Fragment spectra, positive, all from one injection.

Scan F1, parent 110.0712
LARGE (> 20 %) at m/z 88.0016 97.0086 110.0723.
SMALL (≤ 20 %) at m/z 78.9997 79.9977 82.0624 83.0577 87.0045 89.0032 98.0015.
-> Composition C5H8N3+; not identified further. A better scan would help confirm this. tR 9.5 min.

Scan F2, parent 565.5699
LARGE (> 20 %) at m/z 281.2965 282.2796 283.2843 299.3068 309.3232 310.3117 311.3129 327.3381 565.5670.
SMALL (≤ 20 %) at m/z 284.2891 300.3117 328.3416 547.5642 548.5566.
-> Assigned ions: 327.3381 C20H43N2O+, 282.2796 C18H36NO+. Composition C36H73N2O2+; not identified further. tR 9.5 min.

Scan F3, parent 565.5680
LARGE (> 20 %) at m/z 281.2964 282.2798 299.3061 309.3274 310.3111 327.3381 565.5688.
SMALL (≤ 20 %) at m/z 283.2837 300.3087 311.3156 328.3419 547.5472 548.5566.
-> Peaks explained: 327.3381 C20H43N2O+, 310.3111 C20H40NO+, 309.3274 C20H41N2+, 299.3061 C18H39N2O+, 282.2798 C18H36NO+. Likely N-[2-(hexadecanoylamino)ethyl]octadecanamide, CCCCCCCCCCCCCCCCCC(=O)NCCNC(=O)CCCCCCCCCCCCCCC or a close isomer (C36H72N2O2, [M+H]+). Class: Fatty Acyls. tR 9.5 min.
Chance of each structure for C36H72N2O2 [M+H]+: 73% N-[2-(hexadecanoylamino)ethyl]octadecanamide, CCCCCCCCCCCCCCCCCC(=O)NCCNC(=O)CCCCCCCCCCCCCCC | 27% other

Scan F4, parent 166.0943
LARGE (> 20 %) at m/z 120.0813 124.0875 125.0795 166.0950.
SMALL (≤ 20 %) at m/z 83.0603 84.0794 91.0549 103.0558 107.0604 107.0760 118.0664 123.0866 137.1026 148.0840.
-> Neutral losses: H2O to 148.0840. Low-mass fragments fit 84.0794 C5H10N+, 83.0603 C4H7N2+. tR 9.7 min.

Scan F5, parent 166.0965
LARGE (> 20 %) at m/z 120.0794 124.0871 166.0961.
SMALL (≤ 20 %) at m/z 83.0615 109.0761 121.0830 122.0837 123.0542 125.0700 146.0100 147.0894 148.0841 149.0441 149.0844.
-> C8H12N3O+; most likely C8H11N3O as [M+H]+. No structure assigned. tR 9.7 min.
Chance of each structure for C8H11N3O [M+H]+: 10% N-(2,4-diaminophenyl)acetamide, CC(=O)Nc1ccc(N)cc1N | 90% other

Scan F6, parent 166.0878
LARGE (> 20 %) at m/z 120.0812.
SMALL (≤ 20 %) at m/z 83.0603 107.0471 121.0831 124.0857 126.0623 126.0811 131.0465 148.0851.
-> No confident match or formula. tR 9.8 min.

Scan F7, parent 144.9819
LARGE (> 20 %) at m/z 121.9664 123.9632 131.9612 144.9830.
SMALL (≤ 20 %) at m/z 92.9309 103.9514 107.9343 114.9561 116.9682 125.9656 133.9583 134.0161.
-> Likely inorganic or metal-containing ion. tR 9.9 min.

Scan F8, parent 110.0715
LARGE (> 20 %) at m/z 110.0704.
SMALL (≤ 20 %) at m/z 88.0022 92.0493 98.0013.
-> Tentative composition C5H8N3+. tR 9.9 min.

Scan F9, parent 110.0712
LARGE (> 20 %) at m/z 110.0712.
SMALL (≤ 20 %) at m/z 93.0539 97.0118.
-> Tentative composition C5H8N3+. A better scan would help confirm this. tR 9.9 min.

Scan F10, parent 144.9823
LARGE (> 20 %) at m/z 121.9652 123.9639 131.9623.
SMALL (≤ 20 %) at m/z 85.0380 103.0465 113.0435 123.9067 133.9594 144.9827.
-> Likely inorganic or metal-containing ion. tR 9.9 min.

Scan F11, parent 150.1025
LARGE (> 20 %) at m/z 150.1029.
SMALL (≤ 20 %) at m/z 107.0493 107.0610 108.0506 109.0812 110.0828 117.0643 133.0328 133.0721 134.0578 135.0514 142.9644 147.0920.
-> Tentative composition C8H12N3+. A better scan would help confirm this. tR 9.9 min.

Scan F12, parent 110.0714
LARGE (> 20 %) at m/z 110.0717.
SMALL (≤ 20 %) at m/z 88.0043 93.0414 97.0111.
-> Composition C5H8N3+; not identified further. A better scan would help confirm this. tR 9.9 min.

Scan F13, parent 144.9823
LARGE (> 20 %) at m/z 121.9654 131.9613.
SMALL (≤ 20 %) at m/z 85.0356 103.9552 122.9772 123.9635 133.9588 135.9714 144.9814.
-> Likely inorganic or metal-containing ion. tR 9.9 min.

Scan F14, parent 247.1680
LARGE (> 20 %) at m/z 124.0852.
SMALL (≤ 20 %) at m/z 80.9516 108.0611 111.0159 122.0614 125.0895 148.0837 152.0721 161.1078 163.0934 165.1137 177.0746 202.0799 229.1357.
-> Tentative composition C12H19N6+. A better scan would help confirm this. tR 9.9 min.

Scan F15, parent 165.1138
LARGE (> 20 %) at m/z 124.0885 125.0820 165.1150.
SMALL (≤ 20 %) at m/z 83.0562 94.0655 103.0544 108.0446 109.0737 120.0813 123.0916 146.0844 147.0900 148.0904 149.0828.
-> Low-mass fragments fit 123.0916 C7H11N2+, 108.0446 C6H6NO+, 94.0655 C6H8N+. tR 9.9 min.

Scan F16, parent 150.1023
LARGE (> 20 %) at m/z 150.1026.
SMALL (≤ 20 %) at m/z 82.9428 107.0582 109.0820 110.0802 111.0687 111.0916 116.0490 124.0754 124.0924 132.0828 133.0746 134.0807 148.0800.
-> Neutral losses: NH3 to 133.0746. Tentative composition C8H12N3+. A better scan would help confirm this. tR 10.0 min.

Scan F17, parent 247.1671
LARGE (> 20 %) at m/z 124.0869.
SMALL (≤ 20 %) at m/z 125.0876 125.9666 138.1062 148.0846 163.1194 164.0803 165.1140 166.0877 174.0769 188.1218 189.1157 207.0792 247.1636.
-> Composition C12H19N6+; not identified further. A better scan would help confirm this. tR 10.0 min.

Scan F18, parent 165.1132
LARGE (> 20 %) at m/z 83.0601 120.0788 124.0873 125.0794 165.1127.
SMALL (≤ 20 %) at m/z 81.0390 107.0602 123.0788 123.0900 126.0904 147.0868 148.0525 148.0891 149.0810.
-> Composition C8H13N4+; not identified further. A better scan would help confirm this. tR 10.0 min.

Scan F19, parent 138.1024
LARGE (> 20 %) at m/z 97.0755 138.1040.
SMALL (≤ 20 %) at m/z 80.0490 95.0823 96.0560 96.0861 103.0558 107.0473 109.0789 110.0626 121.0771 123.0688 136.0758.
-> Neutral losses: C3H6 to 96.0560. Low-mass fragments fit 97.0755 C5H9N2+, 80.0490 C5H6N+. tR 10.0 min.

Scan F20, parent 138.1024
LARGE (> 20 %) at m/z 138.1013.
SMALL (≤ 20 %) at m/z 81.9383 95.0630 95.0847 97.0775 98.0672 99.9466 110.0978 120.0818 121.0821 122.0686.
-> Tentative composition C7H12N3+. tR 10.0 min.

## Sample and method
Organism listed for the study: Homo sapiens
Acquired on: maXis
Sample: extract: SPE, 100% methanol elution; material: culture supernatant; medium: reinforced clostridial medium; method: C18 reverse phase, positive ESI, maXis Impact HD; strain: Streptococcus sp. AC15; setting: aerobic
Data set: HMP cultures full set
